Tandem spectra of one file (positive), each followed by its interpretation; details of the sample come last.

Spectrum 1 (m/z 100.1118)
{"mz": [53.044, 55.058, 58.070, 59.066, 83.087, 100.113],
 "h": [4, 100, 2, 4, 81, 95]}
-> Ion formula probably C6H14N+. This scan alone may not settle the call. Retention time: 310 s.

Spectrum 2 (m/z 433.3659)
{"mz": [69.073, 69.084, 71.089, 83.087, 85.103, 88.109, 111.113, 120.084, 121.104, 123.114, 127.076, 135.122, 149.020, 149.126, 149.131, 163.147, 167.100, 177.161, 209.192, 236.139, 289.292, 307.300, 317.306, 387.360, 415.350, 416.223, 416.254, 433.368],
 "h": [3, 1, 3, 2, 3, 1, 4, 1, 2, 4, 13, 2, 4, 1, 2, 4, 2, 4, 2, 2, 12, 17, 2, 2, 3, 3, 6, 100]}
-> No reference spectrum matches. No confident formula. Precursor loses CH2O2 to 387.360. Fragments with one fitting formula: 127.076 C7H11O2+. Retention time: 325 s.

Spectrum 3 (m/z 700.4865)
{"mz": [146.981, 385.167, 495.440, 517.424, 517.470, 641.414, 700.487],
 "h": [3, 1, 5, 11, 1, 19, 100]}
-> A weak lead: PC 28:0, C36H72NO8P, [M+Na]+. (p = 0.65). Retention time: 326 s.

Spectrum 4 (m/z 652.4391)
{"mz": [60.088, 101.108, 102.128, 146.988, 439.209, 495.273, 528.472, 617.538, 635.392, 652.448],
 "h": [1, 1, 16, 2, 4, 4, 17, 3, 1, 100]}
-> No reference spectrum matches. No confident formula. Fragments with one fitting formula: 102.128 C6H16N+, 101.108 C5H13N2+. Retention time: 335 s.

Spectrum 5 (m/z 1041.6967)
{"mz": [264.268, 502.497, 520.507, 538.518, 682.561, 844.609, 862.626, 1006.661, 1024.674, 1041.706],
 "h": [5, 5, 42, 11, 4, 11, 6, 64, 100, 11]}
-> C52H101N2O18+; most likely C52H97NO18 as [M+NH4]+. No structure assigned. Retention time: 340 s.

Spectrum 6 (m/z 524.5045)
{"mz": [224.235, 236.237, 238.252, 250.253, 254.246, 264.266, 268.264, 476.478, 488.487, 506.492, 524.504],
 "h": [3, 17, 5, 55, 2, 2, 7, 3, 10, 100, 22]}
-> Assigned ions: 506.492 C33H64NO2+, 268.264 C17H34NO+, 250.253 C17H32N+, 238.252 C16H32N+, 236.237 C16H30N+. A weak lead: Cer 33:1;O2, C33H65NO3, [M+H]+. (p = 0.52). Retention time: 391 s.

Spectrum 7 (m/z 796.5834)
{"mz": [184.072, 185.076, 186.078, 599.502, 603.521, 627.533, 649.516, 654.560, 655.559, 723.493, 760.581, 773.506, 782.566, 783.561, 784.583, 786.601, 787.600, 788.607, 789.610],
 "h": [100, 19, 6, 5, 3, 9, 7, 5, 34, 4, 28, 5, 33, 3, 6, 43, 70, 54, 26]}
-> Fragments: 782.566 C44H81NO8P+, 627.533 C41H71O4+. The ion is C45H83NO8P+. Retention time: 422 s.

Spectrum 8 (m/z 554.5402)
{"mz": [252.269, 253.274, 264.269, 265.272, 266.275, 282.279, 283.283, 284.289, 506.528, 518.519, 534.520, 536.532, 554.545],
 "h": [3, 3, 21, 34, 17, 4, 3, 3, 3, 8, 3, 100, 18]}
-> Ion formula probably C35H70NO3+. What was isolated is the M+2 isotope of that ion. Retention time: 429 s.

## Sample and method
Species: Homo sapiens
Method: positive mode
Material: postmortem serum
Clinical group: control (non-SIDS death)
Study: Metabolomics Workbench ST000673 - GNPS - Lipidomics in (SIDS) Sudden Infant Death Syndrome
